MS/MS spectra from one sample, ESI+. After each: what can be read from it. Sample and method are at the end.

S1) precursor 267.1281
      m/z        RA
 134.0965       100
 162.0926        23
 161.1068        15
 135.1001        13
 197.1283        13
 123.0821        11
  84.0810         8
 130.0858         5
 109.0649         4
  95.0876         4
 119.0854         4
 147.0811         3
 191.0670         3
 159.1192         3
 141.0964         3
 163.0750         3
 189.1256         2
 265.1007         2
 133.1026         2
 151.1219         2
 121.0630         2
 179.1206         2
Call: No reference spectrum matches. Tentative formulas, best first: C12H19N4OS+ 0.11. Fragments with one fitting formula: 134.0965 C9H12N+, 84.0810 C5H10N+. It comes off at 2.9 min.

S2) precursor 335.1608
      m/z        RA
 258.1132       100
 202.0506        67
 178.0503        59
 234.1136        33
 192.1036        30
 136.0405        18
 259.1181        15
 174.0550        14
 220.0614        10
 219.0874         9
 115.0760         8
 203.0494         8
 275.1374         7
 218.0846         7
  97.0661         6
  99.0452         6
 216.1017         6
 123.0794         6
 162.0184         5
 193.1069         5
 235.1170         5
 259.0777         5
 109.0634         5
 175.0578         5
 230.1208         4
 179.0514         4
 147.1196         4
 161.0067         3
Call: [M+H]+ of C17H22N2O5; a weak lead is TDP-2, CC(=O)NC(CO)CC(=O)c1ccc2c(c1N)C(=O)CC(C)(C)O2 or something close to it. Class: Benzopyrans. (p = 0.51). It comes off at 3.1 min.
Peaks: 99.0452 = C5H7O2+ | 115.0760 = C6H11O2+ | 136.0405 = C7H6NO2+ | 174.0550 = C10H8NO2+ | 178.0503 = C9H8NO3+ | 202.0506 = C11H8NO3+ | 216.1017 = C13H14NO2+ | 220.0614 = C11H10NO4+ | 234.1136 = C13H16NO3+ | 258.1132 = C15H16NO3+ loss of C2H7NO2
Ranked candidates for C17H22N2O5 [M+H]+: TDP-2, CC(=O)NC(CO)CC(=O)c1ccc2c(c1N)C(=O)CC(C)(C)O2 (36%) | CC(=O)OCC(N)CC(=O)c1ccc2c(c1N)C(=O)CC(C)(C)O2 (in silico) (5%) | CC(=O)NCC(O)CC(=O)c1ccc2c(c1N)C(=O)CC(C)(C)O2 (in silico) (4%) | something else (55%)

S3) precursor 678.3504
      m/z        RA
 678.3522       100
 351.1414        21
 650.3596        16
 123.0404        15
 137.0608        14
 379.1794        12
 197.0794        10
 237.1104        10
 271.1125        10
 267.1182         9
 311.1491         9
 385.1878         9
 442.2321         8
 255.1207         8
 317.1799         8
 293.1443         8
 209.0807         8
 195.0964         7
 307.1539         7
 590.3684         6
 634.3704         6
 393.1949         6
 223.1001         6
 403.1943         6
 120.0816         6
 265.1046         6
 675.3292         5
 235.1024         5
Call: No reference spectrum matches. Formula: undetermined. Fragments with one fitting formula: 120.0816 C8H10N+. It comes off at 3.5 min.

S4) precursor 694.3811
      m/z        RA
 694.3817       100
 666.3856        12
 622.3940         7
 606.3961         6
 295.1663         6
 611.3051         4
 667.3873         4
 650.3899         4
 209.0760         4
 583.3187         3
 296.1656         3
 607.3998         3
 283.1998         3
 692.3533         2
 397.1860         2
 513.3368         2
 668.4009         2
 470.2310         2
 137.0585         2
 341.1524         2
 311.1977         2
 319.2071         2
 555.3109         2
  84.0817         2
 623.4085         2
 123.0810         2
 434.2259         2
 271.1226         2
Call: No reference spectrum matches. Formula: undetermined. Precursor loses CO to 666.3856, CO2 to 650.3899. Fragments with one fitting formula: 84.0817 C5H10N+. It comes off at 3.7 min.

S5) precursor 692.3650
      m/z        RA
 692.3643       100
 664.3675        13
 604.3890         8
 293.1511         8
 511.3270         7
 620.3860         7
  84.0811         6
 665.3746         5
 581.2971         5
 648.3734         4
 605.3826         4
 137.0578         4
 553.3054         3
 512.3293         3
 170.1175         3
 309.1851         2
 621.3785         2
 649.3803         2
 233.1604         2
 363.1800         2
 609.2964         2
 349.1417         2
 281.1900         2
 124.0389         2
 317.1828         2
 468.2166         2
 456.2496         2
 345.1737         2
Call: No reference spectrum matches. Formula: undetermined. Precursor loses CO to 664.3675, CO2 to 648.3734. Fragments with one fitting formula: 84.0811 C5H10N+. It comes off at 3.7 min.

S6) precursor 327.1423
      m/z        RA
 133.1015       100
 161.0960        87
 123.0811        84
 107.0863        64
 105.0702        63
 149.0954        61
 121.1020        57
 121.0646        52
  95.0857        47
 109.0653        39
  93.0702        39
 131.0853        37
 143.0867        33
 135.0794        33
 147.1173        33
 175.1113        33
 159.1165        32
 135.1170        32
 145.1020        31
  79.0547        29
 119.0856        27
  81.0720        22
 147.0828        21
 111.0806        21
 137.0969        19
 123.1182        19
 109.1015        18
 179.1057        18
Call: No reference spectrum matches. Tentative formulas, best first: C16H23O7+ 0.18; C14H24NaO7+ 0.08. Fragments with one fitting formula: 159.1165 C12H15+, 147.1173 C11H15+, 145.1020 C11H13+, 143.0867 C11H11+, 137.0969 C9H13O+, 135.1170 C10H15+, 133.1015 C10H13+, 131.0853 C10H11+, 121.1020 C9H13+, 119.0856 C9H11+, 109.1015 C8H13+, 107.0863 C8H11+, 105.0702 C8H9+, 95.0857 C7H11+, 93.0702 C7H9+, 79.0547 C6H7+. It comes off at 3.8 min.

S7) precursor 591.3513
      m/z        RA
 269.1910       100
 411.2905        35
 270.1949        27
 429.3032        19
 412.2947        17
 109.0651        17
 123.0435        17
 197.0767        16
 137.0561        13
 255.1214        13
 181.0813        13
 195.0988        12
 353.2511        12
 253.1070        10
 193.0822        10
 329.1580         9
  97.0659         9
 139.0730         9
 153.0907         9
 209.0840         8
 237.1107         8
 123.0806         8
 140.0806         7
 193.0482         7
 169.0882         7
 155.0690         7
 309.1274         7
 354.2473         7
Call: Ion formula C33H51O9+; adduct and structure open. Class: Steroids and steroid derivatives. This scan alone may not settle the call. (p = 0.95). It comes off at 4.2 min.
Peaks: 97.0659 = C6H9O+ | 109.0651 = C7H9O+ | 153.0907 = C9H13O2+ | 253.1070 = C13H17O5+ | 269.1910 = C19H25O+ | 309.1274 = C23H17O+ | 329.1580 = C16H25O7+ | 411.2905 = C27H39O3+ | 429.3032 = C27H41O4+

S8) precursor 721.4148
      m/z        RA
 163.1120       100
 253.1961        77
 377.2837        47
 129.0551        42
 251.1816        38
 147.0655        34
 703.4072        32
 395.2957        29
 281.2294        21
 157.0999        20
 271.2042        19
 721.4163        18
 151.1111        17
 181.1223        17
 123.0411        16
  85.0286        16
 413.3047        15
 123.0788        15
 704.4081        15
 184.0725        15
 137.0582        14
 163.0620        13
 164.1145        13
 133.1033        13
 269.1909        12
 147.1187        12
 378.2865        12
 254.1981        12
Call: Ion formula probably C39H61O12+. Class: Steroids and steroid derivatives. (p = 0.80). It comes off at 4.3 min.
Peaks: 85.0286 = C4H5O2+ | 129.0551 = C6H9O3+ | 147.0655 = C6H11O4+ | 151.1111 = C10H15O+ | 163.1120 = C11H15O+ | 181.1223 = C11H17O2+ | 184.0725 = C9H12O4+• | 253.1961 = C19H25+ | 269.1909 = C19H25O+ | 377.2837 = C27H37O+ | 395.2957 = C27H39O2+ | 413.3047 = C27H41O3+ | 703.4072 = C39H59O11+ loss of H2O | 721.4163 = C39H61O12+ precursor

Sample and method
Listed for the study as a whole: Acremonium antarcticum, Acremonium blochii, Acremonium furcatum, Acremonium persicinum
Instrument: impact HD
Study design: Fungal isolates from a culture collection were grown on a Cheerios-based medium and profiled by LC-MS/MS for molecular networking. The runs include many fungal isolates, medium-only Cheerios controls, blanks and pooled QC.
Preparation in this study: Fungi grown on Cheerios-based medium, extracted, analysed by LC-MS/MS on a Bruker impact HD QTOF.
Method: LC-MS/MS, Bruker impact HD
Medium: Cheerios-based medium
Study: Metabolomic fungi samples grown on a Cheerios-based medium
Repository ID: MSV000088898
